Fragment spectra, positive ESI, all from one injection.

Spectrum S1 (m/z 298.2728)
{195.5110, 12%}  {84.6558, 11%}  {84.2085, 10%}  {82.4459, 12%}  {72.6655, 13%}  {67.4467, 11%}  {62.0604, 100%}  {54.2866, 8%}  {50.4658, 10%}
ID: The ion is C18H36NO2+. A better scan would help confirm this. (p = 0.91). RT 406 s.
Annotated peaks: 62.0604 = C2H8NO+

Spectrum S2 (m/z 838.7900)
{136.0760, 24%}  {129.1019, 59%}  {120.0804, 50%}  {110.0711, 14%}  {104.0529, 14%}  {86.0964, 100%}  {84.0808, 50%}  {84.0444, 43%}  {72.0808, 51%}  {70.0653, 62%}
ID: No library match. No formula scored well. Fragments with one fitting formula: 136.0760 C8H10NO+, 129.1019 C6H13N2O+, 120.0804 C8H10N+, 110.0711 C5H8N3+, 86.0964 C5H12N+, 84.0808 C5H10N+, 84.0444 C4H6NO+, 72.0808 C4H10N+, 70.0653 C4H8N+. Possible markers: 136.0760 (tyrosine immonium), 120.0804 (phenylalanine immonium), 86.0964 (leucine or isoleucine immonium). RT 263 s.

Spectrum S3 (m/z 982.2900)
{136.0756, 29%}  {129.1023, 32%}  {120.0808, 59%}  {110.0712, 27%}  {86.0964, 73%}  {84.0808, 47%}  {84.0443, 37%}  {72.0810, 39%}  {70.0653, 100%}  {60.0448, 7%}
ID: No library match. No formula scored well. Fragments with one fitting formula: 136.0756 C8H10NO+, 129.1023 C6H13N2O+, 120.0808 C8H10N+, 110.0712 C5H8N3+, 86.0964 C5H12N+, 84.0808 C5H10N+, 84.0443 C4H6NO+, 72.0810 C4H10N+, 70.0653 C4H8N+, 60.0448 C2H6NO+. Possible markers: 136.0756 (tyrosine immonium), 120.0808 (phenylalanine immonium), 110.0712 (histidine immonium). RT 313 s.

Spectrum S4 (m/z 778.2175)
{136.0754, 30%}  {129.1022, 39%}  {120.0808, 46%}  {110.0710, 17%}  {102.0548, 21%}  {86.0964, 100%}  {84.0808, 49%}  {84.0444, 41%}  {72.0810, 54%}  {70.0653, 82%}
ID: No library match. No formula scored well. Fragments with one fitting formula: 136.0754 C8H10NO+, 129.1022 C6H13N2O+, 120.0808 C8H10N+, 110.0710 C5H8N3+, 102.0548 C4H8NO2+, 86.0964 C5H12N+, 84.0808 C5H10N+, 84.0444 C4H6NO+, 72.0810 C4H10N+, 70.0653 C4H8N+. Possible markers: 136.0754 (tyrosine immonium), 120.0808 (phenylalanine immonium), 110.0710 (histidine immonium). RT 278 s.

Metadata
Source: Mus musculus
MS platform: Q Exactive
Preparation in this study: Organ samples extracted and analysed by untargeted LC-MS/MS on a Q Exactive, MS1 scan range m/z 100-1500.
Material: brain
Sex: female
Dataset: ABX 3D Mouse Plates 22-28
Accession: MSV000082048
